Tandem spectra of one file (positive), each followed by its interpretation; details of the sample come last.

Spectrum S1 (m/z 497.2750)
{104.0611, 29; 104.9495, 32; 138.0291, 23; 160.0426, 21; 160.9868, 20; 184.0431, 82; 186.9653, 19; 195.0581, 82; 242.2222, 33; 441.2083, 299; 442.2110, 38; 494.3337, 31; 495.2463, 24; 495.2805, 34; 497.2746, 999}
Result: Losses from the precursor: C4H8 to 441.2083. By mass alone: 138.0291 C5H4N3O2+. Formula: undetermined. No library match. Retention 5.6 min.

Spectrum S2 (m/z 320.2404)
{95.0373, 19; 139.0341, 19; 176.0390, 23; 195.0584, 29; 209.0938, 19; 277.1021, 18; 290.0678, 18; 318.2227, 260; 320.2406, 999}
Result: Ranked ion formulas (unconfirmed): C23H30N+ 0.31. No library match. Retention 5.2 min.

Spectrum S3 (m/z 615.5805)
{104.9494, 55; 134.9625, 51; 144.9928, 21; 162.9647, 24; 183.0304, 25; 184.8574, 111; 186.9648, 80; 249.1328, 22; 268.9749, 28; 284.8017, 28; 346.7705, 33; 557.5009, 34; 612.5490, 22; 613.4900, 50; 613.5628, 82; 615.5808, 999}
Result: Likely inorganic or metal-containing ion. A better scan would help confirm this. Retention 7.4 min.

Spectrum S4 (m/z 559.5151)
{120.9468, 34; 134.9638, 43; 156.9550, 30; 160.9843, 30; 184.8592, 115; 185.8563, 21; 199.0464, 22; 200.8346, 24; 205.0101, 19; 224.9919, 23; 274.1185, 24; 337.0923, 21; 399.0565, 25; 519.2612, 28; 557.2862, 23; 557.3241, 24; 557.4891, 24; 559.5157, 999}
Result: Likely inorganic or metal-containing ion. A better scan would help confirm this. Retention 7.3 min.

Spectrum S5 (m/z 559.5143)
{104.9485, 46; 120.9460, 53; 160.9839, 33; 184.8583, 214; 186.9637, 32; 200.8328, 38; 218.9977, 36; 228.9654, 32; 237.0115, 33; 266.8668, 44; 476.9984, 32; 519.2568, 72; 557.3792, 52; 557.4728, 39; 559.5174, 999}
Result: Likely inorganic or metal-containing ion. A better scan would help confirm this. Retention 7.1 min.

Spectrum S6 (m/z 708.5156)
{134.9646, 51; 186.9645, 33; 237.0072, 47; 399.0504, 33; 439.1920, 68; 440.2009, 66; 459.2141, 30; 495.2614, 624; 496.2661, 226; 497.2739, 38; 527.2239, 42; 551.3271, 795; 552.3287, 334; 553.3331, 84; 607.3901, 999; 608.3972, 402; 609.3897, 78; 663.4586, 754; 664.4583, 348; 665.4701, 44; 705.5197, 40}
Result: Losses from the precursor: C2H7N to 663.4586. Ranked ion formulas (unconfirmed): C51H66NO+ 0.09. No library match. Retention 8.2 min.

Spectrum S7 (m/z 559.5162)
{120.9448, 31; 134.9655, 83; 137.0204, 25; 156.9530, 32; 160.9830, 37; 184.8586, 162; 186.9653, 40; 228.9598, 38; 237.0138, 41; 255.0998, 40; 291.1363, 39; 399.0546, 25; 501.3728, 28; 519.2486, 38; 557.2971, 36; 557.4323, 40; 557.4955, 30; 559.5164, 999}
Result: Likely inorganic or metal-containing ion. A better scan would help confirm this. Retention 7.3 min.

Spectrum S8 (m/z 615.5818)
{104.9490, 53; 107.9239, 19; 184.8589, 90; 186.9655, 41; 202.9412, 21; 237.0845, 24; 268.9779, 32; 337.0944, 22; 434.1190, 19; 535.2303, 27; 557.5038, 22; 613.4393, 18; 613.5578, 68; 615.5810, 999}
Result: Likely inorganic or metal-containing ion. A better scan would help confirm this. Retention 7.4 min.

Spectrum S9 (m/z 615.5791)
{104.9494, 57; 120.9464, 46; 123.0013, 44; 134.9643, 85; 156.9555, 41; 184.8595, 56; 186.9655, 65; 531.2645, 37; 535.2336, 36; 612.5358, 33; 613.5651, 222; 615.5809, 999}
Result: Likely inorganic or metal-containing ion. Retention 8.2 min.

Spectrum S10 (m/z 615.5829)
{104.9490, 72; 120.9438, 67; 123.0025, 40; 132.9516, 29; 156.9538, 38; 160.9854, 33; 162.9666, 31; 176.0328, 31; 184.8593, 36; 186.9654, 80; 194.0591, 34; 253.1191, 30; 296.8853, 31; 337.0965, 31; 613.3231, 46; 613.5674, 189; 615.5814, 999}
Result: Likely inorganic or metal-containing ion. A better scan would help confirm this. Retention 8.1 min.

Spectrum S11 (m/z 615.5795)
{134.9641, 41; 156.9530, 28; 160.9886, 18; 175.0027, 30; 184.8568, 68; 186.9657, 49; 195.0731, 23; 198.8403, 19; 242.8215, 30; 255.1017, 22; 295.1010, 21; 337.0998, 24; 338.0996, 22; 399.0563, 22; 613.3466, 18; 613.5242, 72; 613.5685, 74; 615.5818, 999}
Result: Likely inorganic or metal-containing ion. A better scan would help confirm this. Retention 7.4 min.

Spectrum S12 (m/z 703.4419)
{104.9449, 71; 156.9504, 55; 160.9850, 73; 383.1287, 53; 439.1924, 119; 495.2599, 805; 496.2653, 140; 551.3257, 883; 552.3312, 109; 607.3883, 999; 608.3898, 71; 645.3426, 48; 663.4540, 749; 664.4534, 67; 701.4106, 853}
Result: Ion formula probably C42H65NaO5P+. Retention 8.6 min.
Annotated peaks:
495.2599 C28H41NaO4P+

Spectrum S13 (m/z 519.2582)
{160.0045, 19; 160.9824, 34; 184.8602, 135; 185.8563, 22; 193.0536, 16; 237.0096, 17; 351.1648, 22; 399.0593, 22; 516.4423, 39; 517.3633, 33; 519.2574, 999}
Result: Ion formula probably C27H34F3N4O3+. Retention 7.1 min.

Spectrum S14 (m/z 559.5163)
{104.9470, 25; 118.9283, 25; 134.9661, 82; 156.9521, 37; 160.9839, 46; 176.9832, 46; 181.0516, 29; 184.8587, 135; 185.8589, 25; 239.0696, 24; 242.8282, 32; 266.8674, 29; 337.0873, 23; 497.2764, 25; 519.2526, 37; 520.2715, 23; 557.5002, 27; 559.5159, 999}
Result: Likely inorganic or metal-containing ion. A better scan would help confirm this. Retention 7.3 min.

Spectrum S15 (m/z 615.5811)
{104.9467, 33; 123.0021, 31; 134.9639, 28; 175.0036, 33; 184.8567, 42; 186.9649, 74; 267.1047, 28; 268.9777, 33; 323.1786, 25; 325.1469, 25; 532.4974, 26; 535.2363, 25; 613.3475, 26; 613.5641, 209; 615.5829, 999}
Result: Likely inorganic or metal-containing ion. A better scan would help confirm this. Retention 8.1 min.

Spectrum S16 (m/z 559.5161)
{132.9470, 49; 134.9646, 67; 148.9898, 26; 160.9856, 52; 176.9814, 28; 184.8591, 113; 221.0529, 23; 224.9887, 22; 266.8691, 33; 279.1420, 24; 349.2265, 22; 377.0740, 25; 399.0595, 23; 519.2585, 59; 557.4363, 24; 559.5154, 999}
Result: Likely inorganic or metal-containing ion. A better scan would help confirm this. Retention 7.4 min.

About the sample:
Acquired on: impact HD
This injection: material: ground coffee culture extract; run type: medium control; time: day 7; extract: 50% methanol in water
Study: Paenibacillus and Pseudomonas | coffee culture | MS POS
